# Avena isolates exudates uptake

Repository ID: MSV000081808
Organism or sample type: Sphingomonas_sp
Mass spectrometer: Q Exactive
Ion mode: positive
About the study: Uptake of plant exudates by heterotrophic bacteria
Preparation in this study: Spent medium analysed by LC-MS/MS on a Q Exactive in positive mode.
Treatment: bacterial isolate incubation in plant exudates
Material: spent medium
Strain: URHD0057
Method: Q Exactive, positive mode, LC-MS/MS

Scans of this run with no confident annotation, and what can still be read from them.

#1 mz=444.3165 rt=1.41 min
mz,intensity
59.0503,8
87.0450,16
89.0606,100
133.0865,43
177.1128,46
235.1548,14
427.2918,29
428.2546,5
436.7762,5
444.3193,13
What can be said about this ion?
By mass alone: 133.0865 C6H13O3+, 89.0606 C4H9O2+, 87.0450 C4H7O2+. No confident formula. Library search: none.

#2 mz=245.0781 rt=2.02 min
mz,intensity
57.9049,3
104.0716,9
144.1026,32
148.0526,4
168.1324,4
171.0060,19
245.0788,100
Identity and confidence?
By mass alone: 104.0716 C4H10NO2+. No confident formula. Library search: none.

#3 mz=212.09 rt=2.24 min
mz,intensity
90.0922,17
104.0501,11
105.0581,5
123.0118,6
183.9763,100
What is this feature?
By mass alone: 90.0922 C4H12NO+. No confident formula. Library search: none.

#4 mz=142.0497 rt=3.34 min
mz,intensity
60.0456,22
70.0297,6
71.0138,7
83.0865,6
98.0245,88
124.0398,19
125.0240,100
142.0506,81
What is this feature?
By mass alone: 125.0240 C6H5O3+, 124.0398 C6H6NO2+, 98.0245 C4H4NO2+, 71.0138 C3H3O2+, 70.0297 C3H4NO+. No confident formula. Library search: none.

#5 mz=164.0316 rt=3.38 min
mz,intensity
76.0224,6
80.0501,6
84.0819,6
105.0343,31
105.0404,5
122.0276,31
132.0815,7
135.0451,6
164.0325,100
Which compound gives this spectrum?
By mass alone: 80.0501 C5H6N+. No confident formula. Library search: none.

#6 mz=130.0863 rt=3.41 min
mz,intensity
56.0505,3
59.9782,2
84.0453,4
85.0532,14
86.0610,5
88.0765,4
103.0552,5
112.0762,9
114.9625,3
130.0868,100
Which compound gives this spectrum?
By mass alone: 112.0762 C6H10NO+, 88.0765 C4H10NO+, 86.0610 C4H8NO+, 84.0453 C4H6NO+. No confident formula. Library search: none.

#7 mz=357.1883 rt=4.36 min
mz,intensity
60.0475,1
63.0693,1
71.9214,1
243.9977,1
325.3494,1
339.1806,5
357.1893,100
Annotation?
No confident formula. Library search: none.

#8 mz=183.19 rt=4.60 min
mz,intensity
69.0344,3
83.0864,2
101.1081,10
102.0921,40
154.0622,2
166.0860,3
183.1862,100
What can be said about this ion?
No confident formula. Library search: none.

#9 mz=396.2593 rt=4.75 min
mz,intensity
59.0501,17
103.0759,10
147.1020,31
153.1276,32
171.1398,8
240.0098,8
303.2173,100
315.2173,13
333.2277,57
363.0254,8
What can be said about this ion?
By mass alone: 103.0759 C5H11O2+, 59.0501 C3H7O+. No confident formula. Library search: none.

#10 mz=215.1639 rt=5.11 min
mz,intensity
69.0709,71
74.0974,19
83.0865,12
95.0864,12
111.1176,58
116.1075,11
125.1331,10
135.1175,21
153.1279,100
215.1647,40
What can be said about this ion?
By mass alone: 153.1279 C10H17O+, 125.1331 C9H17+, 111.1176 C8H15+, 95.0864 C7H11+, 83.0865 C6H11+, 69.0709 C5H9+. No confident formula. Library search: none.

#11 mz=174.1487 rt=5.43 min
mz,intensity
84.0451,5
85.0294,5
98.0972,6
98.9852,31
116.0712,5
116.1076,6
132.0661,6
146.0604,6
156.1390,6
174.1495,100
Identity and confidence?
By mass alone: 156.1390 C9H18NO+, 116.1076 C6H14NO+, 116.0712 C5H10NO2+, 98.0972 C6H12N+. No confident formula. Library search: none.

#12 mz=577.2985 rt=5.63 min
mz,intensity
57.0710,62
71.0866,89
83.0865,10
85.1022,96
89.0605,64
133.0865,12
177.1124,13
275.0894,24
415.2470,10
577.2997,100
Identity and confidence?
By mass alone: 133.0865 C6H13O3+, 89.0605 C4H9O2+, 85.1022 C6H13+, 83.0865 C6H11+, 71.0866 C5H11+. No confident formula. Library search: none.

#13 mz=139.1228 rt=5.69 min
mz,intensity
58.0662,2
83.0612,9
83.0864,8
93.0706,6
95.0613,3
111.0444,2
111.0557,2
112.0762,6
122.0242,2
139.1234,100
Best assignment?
By mass alone: 95.0613 C5H7N2+, 93.0706 C7H9+, 83.0864 C6H11+, 83.0612 C4H7N2+. No confident formula. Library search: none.

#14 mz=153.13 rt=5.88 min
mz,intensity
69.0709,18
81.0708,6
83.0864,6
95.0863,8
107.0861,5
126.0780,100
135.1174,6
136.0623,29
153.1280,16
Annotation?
By mass alone: 95.0863 C7H11+, 83.0864 C6H11+, 81.0708 C6H9+, 69.0709 C5H9+. No confident formula. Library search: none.

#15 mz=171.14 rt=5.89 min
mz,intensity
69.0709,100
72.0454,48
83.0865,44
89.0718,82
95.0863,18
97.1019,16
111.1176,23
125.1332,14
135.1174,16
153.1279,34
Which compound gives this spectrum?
By mass alone: 153.1279 C10H17O+, 125.1332 C9H17+, 111.1176 C8H15+, 97.1019 C7H13+, 95.0863 C7H11+, 83.0865 C6H11+, 69.0709 C5H9+. No confident formula. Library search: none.
